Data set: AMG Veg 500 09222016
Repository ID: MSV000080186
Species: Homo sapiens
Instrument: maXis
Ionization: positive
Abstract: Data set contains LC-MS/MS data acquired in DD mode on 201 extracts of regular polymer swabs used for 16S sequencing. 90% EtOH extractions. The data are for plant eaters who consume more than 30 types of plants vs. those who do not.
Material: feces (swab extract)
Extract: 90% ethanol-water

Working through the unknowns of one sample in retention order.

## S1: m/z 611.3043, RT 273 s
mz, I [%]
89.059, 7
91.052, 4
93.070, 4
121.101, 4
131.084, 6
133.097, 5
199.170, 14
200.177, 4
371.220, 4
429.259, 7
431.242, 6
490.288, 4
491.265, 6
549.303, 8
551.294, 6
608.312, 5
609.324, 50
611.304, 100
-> Best ion formula, uncertain: C29H48NaO12+. A better scan would help confirm this.

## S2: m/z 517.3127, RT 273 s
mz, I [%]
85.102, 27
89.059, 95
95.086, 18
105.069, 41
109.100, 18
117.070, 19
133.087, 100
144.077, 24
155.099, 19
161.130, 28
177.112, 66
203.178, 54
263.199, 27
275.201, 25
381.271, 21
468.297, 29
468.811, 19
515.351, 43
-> Best ion formula, uncertain: C28H46NaO7+.

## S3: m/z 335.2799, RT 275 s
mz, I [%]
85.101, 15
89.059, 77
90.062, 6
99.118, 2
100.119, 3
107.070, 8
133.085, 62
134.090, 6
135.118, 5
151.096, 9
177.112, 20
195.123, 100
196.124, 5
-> Composition C18H39O5+; not identified further. Likely class: Organooxygen compounds.
Peak formulas, by exact mass: 151.096 C6H15O4+; 107.070 C4H11O3+; 85.101 C6H13+

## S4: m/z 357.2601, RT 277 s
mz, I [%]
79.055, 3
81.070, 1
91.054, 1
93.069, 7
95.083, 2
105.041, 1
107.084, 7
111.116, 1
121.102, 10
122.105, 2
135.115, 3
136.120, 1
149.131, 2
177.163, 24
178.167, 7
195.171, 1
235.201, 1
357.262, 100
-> By mass alone: 149.131 C11H17+, 111.116 C8H15+, 93.069 C7H9+, 91.054 C7H7+, 81.070 C6H9+. No formula scored well. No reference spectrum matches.

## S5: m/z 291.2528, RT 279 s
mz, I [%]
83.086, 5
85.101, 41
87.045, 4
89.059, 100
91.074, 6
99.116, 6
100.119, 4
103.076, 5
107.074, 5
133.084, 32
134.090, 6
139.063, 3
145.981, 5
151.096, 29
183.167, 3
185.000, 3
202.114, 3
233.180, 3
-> Ion C16H35O4+, likely [M+H]+ of C16H34O4; structure open. A better scan would help confirm this.
Peak formulas, by exact mass: 151.096 C6H15O4+; 99.116 C7H15+; 85.101 C6H13+; 83.086 C6H11+
Candidates for C16H34O4 [M+H]+, with the chance of each: 2-[2-(2-decoxyethoxy)ethoxy]ethanol, CCCCCCCCCCOCCOCCOCCO (0.28); 2-[2-[2-(3-methylnonoxy)ethoxy]ethoxy]ethanol, CCCCCCC(C)CCOCCOCCOCCO (0.03); other (0.69)

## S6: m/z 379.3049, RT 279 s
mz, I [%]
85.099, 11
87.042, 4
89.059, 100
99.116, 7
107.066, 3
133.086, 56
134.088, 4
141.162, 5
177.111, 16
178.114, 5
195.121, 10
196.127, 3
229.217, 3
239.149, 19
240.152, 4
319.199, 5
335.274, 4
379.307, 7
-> Ion C20H43O6+, likely [M+H]+ of C20H42O6; structure open. A better scan would help confirm this.
Peak formulas, by exact mass: 379.307 precursor; 195.121 C8H19O5+; 177.111 C8H17O4+; 133.086 C6H13O3+; 99.116 C7H15+; 89.059 C4H9O2+
Candidates for C20H42O6 [M+H]+, with the chance of each: 2-[2-[2-[2-(2-decoxyethoxy)ethoxy]ethoxy]ethoxy]ethanol, CCCCCCCCCCOCCOCCOCCOCCOCCO (0.31); CC(C)CCCCCCCOCCOCCOCCOCCOCCO (0.08); CCCCCCC(C)CCOCCOCCOCCOCCOCCO (0.05); CCCCCCCC(C)COCCOCCOCCOCCOCCO (0.04); other (0.52)

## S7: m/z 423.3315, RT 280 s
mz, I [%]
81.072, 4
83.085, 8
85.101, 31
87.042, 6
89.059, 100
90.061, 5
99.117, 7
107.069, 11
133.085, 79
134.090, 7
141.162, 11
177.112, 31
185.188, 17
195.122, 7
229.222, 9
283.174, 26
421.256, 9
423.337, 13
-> Tentatively CCCCCCCCCCOCCOCCOCCOCCOCCOCCO or a related isomer (C22H46O7, [M+H]+).
Peak formulas, by exact mass: 283.174 C12H27O7+; 195.122 C8H19O5+; 185.188 C12H25O+; 141.162 C10H21+; 133.085 C6H13O3+; 107.069 C4H11O3+; 99.117 C7H15+; 89.059 C4H9O2+; 85.101 C6H13+; 83.085 C6H11+
Candidates for C22H46O7 [M+H]+, with the chance of each: CCCCCCCCCCOCCOCCOCCOCCOCCOCCO (0.61); CCCCCC(CCC)COCCOCCOCCOCCOCCOCCO (0.05); other (0.34)

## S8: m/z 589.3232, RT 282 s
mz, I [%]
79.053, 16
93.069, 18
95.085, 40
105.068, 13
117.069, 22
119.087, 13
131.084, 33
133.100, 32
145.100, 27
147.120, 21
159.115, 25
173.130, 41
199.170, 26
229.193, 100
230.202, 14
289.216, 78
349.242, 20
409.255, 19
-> By mass alone: 145.100 C11H13+, 133.100 C10H13+, 131.084 C10H11+, 117.069 C9H9+, 95.085 C7H11+, 93.069 C7H9+. No formula scored well. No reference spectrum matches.

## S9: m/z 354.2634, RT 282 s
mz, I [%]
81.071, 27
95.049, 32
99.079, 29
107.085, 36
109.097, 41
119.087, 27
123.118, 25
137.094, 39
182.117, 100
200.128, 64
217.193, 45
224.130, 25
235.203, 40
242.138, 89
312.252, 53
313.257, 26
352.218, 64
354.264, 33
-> Composition C20H36NO4+; not identified further.

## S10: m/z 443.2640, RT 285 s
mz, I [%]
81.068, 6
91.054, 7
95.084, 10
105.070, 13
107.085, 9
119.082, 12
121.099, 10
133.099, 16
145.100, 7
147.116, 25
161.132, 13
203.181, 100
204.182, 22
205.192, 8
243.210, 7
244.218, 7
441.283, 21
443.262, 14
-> Composition C23H39O8+; not identified further. A better scan would help confirm this.

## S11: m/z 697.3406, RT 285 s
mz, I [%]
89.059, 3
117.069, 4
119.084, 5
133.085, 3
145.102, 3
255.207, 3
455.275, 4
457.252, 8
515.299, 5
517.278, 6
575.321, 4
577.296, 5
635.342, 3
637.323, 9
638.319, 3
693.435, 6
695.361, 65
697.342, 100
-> By mass alone: 119.084 C9H11+, 117.069 C9H9+. No formula scored well. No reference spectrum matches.

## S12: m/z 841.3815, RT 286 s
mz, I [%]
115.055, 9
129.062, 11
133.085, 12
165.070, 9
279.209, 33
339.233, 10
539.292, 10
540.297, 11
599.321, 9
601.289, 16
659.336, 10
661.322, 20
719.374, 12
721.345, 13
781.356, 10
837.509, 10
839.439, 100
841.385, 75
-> Neutral losses: C2H4O2 to 781.356. No formula scored well. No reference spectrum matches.

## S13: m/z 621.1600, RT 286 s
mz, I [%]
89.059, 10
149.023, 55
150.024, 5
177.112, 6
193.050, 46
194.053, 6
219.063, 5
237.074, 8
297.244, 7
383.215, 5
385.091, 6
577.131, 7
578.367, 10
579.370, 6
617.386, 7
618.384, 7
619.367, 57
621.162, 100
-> By mass alone: 89.059 C4H9O2+. Commonly read as 89.059 (polyethylene glycol unit), though other structures fit. No formula scored well. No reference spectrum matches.

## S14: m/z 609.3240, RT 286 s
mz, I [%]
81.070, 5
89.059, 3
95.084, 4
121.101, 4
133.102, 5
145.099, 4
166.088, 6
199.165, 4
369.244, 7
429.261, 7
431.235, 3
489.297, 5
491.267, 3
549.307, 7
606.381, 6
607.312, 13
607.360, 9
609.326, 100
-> Neutral losses: C6H12O6 to 429.261. By mass alone: 89.059 C4H9O2+, 81.070 C6H9+. Commonly read as 89.059 (polyethylene glycol unit), though other structures fit. No formula scored well. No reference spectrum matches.

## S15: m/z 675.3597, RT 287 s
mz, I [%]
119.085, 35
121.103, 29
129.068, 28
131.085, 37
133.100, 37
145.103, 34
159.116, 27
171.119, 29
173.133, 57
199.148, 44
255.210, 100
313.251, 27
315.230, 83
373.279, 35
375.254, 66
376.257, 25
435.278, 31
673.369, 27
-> By mass alone: 159.116 C12H15+, 131.085 C10H11+, 119.085 C9H11+. No formula scored well. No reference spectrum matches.

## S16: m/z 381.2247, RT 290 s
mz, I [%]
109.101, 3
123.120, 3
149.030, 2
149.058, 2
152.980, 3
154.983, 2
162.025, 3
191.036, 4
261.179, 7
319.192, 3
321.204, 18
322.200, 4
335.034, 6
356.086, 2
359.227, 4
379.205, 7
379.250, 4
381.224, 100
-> Best ion formula, uncertain: C19H34NaO6+. A better scan would help confirm this.

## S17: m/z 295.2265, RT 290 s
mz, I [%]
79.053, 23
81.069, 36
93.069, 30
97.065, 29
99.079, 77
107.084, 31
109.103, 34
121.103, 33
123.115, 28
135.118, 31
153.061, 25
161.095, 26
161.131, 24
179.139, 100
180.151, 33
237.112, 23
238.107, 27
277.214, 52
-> Composition C18H31O3+; not identified further.

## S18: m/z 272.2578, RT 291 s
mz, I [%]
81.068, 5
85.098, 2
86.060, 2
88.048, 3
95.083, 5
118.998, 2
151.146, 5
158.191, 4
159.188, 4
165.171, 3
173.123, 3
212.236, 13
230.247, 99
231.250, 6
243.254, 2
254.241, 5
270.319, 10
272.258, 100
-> Best ion formula, uncertain: C16H34NO2+. A better scan would help confirm this.
Peak formulas, by exact mass: 272.258 precursor; 230.247 C14H32NO+ (loss of C2H2O); 212.236 C14H30N+ (loss of C2H4O2)

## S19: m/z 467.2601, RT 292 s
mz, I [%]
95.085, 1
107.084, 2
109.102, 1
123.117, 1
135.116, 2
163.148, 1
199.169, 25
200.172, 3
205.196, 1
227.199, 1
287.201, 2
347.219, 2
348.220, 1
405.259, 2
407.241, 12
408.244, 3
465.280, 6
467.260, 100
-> Best ion formula, uncertain: C23H40NaO8+. A better scan would help confirm this.

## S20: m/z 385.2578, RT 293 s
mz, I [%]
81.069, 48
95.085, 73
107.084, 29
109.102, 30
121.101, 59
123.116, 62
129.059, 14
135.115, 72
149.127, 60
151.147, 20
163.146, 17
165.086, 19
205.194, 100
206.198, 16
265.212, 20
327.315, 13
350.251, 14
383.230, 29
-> Ion C21H37O6+, likely [M+H]+ of C21H36O6; structure open.
Peak formulas, by exact mass: 205.194 C15H25+; 151.147 C11H19+; 135.115 C10H15+; 123.116 C9H15+; 121.101 C9H13+; 109.102 C8H13+; 107.084 C8H11+; 95.085 C7H11+; 81.069 C6H9+

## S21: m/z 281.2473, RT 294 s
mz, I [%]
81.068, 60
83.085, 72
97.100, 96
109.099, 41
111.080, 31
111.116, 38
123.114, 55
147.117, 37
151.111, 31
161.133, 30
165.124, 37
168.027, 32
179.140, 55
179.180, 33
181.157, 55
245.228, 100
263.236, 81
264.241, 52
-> Composition C18H33O2+; not identified further. A better scan would help confirm this.

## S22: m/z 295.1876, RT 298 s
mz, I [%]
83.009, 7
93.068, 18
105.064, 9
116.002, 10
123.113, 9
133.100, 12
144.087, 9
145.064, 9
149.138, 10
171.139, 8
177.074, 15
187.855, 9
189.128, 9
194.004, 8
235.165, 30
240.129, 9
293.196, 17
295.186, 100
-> Best ion formula, uncertain: C15H28NaO4+.

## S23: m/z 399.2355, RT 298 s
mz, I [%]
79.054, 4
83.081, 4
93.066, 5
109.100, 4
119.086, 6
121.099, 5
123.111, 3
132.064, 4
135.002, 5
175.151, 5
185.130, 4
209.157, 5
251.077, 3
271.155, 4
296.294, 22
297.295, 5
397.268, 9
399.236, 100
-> By mass alone: 109.100 C8H13+, 79.054 C6H7+. No formula scored well. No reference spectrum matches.

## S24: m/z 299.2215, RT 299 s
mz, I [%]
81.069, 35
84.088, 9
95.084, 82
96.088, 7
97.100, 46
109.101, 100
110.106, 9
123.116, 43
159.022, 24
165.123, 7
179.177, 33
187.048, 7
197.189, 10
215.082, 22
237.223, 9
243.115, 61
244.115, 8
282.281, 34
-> Ion C17H31O4+, likely [M+H]+ of C17H30O4; structure open. A better scan would help confirm this.
Peak formulas, by exact mass: 197.189 C13H25O+; 123.116 C9H15+; 109.101 C8H13+; 97.100 C7H13+; 95.084 C7H11+; 81.069 C6H9+

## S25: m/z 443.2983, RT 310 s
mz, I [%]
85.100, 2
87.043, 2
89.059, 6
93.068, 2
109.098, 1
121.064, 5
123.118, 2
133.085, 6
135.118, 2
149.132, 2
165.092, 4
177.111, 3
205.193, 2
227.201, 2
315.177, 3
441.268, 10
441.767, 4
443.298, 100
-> By mass alone: 149.132 C11H17+, 121.064 C8H9O+, 89.059 C4H9O2+, 87.043 C4H7O2+, 85.100 C6H13+. Commonly read as 89.059 (polyethylene glycol unit), though other structures fit. No formula scored well. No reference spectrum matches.
